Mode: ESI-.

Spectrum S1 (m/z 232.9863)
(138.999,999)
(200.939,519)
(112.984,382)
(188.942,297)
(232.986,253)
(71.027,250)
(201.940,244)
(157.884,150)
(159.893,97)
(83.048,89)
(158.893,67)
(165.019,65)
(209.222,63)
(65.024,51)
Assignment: Reads as inorganic or metal-containing ion. The spectrum may be mixed. RT 1958 s. CE 21.5.

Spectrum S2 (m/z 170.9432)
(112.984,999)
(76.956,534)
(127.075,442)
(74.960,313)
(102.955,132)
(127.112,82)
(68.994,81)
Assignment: Reads as inorganic or metal-containing ion. The spectrum may be mixed. RT 1954 s. CE 21.5.

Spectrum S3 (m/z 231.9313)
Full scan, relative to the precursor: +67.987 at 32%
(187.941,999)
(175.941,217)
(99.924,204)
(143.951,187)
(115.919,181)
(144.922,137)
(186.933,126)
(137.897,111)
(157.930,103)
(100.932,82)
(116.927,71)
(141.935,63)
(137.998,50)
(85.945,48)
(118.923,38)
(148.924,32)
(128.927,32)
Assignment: Reads as inorganic or metal-containing ion. RT 1959 s. CE 21.5.

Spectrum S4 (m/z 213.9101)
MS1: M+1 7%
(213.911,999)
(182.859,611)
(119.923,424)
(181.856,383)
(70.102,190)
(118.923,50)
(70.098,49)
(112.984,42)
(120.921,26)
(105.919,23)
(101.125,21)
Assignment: Reads as inorganic or metal-containing ion. RT 1958 s. CE 21.5.

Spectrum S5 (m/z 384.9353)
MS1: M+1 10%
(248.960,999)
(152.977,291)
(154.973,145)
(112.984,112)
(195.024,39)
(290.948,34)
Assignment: Reads as inorganic or metal-containing ion. RT 1954 s. CE 21.5.

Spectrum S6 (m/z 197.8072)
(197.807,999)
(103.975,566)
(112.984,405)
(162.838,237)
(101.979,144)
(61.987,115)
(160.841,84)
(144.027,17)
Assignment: Reads as inorganic or metal-containing ion. The spectrum may be mixed. RT 1959 s. CE 21.5.

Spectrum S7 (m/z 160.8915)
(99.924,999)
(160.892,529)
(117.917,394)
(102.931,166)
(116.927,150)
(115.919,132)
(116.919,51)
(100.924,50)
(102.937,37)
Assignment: Reads as inorganic or metal-containing ion. The spectrum may be mixed. RT 1955 s. CE 21.5.

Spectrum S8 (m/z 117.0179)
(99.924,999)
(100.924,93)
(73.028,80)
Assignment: Reads as inorganic or metal-containing ion. A better scan would help confirm this. The spectrum may be mixed. RT 1959 s. CE 21.5.

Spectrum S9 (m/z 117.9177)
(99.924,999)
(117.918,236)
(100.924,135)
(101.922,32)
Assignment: Reads as inorganic or metal-containing ion. A better scan would help confirm this. The spectrum may be mixed. RT 1955 s. CE 21.5.

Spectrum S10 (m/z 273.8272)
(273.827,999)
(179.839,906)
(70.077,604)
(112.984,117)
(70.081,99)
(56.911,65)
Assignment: Reads as inorganic or metal-containing ion. A better scan would help confirm this. RT 1956 s. CE 21.5.

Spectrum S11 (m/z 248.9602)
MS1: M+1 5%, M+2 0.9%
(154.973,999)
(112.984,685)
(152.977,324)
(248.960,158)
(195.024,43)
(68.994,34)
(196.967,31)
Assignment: Reads as inorganic or metal-containing ion. RT 1956 s. CE 21.5.

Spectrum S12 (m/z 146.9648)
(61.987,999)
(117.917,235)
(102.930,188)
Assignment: Reads as inorganic or metal-containing ion. RT 1956 s. CE 21.5.

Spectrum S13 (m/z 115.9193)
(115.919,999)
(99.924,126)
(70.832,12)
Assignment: Reads as inorganic or metal-containing ion. A better scan would help confirm this. RT 1955 s. CE 21.5.

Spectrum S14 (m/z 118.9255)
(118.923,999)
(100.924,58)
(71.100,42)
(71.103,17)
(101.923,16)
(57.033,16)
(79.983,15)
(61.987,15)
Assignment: Reads as inorganic or metal-containing ion. RT 1959 s. CE 21.5.

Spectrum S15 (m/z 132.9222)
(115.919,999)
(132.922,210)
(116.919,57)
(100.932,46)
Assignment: Reads as inorganic or metal-containing ion. A better scan would help confirm this. RT 1958 s. CE 21.5.

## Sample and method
Sample origin: Solanum lycopersicum
Mass spectrometer: Thermo Q Exactive Plus Orbitrap
Method: C30 reversed phase, negative mode
Treatment: control (no waterlogging)
Strain: Moneymaker
Material: roots
Extract: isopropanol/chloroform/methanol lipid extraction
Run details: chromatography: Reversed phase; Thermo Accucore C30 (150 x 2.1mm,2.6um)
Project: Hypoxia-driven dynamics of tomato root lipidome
